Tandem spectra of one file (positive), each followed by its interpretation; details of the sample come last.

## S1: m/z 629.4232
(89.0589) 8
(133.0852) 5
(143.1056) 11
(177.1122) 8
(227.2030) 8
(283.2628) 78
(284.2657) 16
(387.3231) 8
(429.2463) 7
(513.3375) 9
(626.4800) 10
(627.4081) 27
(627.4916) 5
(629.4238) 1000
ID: By mass alone: 143.1056 C8H15O2+, 133.0852 C6H13O3+, 89.0589 C4H9O2+. tR 6.8 min.

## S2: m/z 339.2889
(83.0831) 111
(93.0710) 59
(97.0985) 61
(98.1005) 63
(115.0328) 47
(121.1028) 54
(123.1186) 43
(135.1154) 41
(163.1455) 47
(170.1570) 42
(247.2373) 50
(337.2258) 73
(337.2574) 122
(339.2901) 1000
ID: Unassigned. tR 6.3 min.

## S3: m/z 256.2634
(79.0518) 26
(81.0684) 15 "C6H9+"
(88.0754) 177 "C4H10NO+"
(89.0600) 19
(95.0839) 23
(97.0619) 17
(121.0657) 28
(156.1440) 12
(195.1461) 10
(214.2517) 10 "C14H32N+ (loss of C2H2O)"
(215.2543) 10
(219.2123) 20
(233.9042) 15
(256.2633) 1000 "precursor"
ID: Ion C16H34NO+, likely [M+H]+ of C16H33NO; structure open. (p = 0.82). tR 6.0 min.

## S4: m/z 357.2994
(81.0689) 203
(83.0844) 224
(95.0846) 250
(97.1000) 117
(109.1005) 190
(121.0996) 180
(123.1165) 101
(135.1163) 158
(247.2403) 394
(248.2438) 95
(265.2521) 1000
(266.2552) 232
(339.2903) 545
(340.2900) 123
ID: Composition C21H41O4+; not identified further. tR 6.3 min.

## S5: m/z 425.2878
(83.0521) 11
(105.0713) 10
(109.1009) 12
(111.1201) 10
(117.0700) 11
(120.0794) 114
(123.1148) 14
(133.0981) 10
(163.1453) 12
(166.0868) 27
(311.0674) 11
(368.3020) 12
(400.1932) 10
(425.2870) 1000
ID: By mass alone: 109.1009 C8H13+. tR 6.3 min.

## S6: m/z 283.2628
(81.0699) 640 "C6H9+"
(83.0847) 654 "C6H11+"
(85.1005) 426 "C6H13+"
(95.0840) 581 "C7H11+"
(97.0640) 442 "C6H9O+"
(97.1007) 608 "C7H13+"
(109.1003) 461 "C8H13+"
(121.1001) 489 "C9H13+"
(125.0949) 445 "C8H13O+"
(135.1146) 628
(139.1113) 555 "C9H15O+"
(167.1406) 427
(247.2435) 1000
(265.2537) 771
ID: Composition C18H35O2+; not identified further. (p = 1.00). tR 6.9 min.

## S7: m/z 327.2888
(81.0688) 209 "C6H9+"
(83.0843) 207 "C6H11+"
(95.0845) 154 "C7H11+"
(97.1000) 275 "C7H13+"
(109.0996) 126 "C8H13+"
(111.1160) 188 "C8H15+"
(123.1158) 165 "C9H15+"
(141.1265) 643 "C9H17O+"
(245.2253) 221 "C18H29+ (loss of C2H10O3)"
(253.2524) 528
(263.2361) 303 "C18H31O+ (loss of C2H8O2)"
(281.2471) 297
(299.2578) 1000
(300.2607) 242
ID: Ion C20H39O3+, likely [M+H]+ of C20H38O3; structure open. (p = 0.99). tR 6.8 min.
Candidates for C20H38O3 [M+H]+, with the chance of each: ethyl 10-oxooctadecanoate, CCCCCCCCC(=O)CCCCCCCCC(=O)OCC: 25% | not listed: 75%

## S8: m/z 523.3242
(81.0673) 20
(89.0590) 38
(95.0848) 39 "C7H11+"
(119.0852) 18 "C9H11+"
(135.1158) 33 "C10H15+"
(142.0257) 28 "C6H6O4+•"
(255.2262) 18
(403.2813) 49 "C25H39O4+"
(404.2845) 18
(463.3005) 124 "C25H44NaO6+ (loss of C2H4O2)"
(464.3052) 28
(521.3452) 109
(521.4157) 29
(523.3232) 1000 "precursor"
ID: Ion formula probably C27H48NaO8+. A better scan would help confirm this. (p = 0.79). tR 6.1 min.
Candidates for C27H48O8 [M+Na]+, with the chance of each: 2,3-diacetyloxypropyl 12-acetyloxyoctadecanoate, CCCCCCC(CCCCCCCCCCC(=O)OCC(COC(C)=O)OC(C)=O)OC(C)=O: 14% | not listed: 86%

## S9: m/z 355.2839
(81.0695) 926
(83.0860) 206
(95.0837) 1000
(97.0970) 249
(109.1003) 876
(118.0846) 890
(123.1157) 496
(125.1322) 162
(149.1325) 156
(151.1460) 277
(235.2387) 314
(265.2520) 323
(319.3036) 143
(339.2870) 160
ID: Composition C21H39O4+; not identified further. tR 6.4 min.

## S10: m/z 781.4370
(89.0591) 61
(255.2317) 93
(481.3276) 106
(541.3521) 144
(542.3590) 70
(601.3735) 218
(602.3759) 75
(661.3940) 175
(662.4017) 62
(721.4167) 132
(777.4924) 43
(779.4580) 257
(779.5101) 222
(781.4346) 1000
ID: By mass alone: 89.0591 C4H9O2+. tR 6.1 min.

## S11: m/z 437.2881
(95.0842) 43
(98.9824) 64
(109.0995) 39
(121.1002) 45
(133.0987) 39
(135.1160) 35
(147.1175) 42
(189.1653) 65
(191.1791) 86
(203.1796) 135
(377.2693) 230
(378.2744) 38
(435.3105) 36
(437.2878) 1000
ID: By mass alone: 135.1160 C10H15+, 121.1002 C9H13+. tR 6.1 min.

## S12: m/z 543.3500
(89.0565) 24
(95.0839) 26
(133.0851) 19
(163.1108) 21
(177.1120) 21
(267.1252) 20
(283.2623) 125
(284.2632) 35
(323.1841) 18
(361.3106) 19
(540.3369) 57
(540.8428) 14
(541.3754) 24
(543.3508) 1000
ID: By mass alone: 163.1108 C11H15O+, 133.0851 C6H13O3+. tR 6.4 min.

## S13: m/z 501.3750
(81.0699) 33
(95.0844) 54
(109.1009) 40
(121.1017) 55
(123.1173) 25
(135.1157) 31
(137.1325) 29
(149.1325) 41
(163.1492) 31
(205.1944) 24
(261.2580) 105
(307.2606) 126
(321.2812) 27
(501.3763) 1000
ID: By mass alone: 135.1157 C10H15+, 109.1009 C8H13+, 95.0844 C7H11+, 81.0699 C6H9+. tR 6.3 min.

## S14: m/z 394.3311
(81.0698) 124 "C6H9+"
(85.0993) 46
(86.0956) 655 "C5H12N+"
(87.0985) 53
(89.0591) 132
(90.0606) 100
(95.0842) 66 "C7H11+"
(132.1008) 1000 "C6H14NO2+"
(133.1047) 90
(263.2396) 66
(269.2430) 47
(348.3210) 75
(392.3487) 45
(394.3351) 40
ID: A weak lead: FA 18:2 amide of leucine, C24H43NO3, [M+H]+. (p = 0.62). tR 6.3 min.

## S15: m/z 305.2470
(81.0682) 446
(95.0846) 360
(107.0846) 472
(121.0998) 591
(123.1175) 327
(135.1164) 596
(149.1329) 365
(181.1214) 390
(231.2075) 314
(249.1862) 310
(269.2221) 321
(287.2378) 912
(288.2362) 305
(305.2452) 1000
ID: Composition C20H33O2+; not identified further. tR 6.3 min.

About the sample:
Source: Homo sapiens
Instrument: maXis
Preparation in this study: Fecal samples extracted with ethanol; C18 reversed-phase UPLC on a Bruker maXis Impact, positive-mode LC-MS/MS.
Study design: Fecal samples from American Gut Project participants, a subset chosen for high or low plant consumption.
Extract: ethanol
Method: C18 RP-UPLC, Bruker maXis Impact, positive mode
Material: feces
Data set: AGP high/low plant consumption subset
Accession: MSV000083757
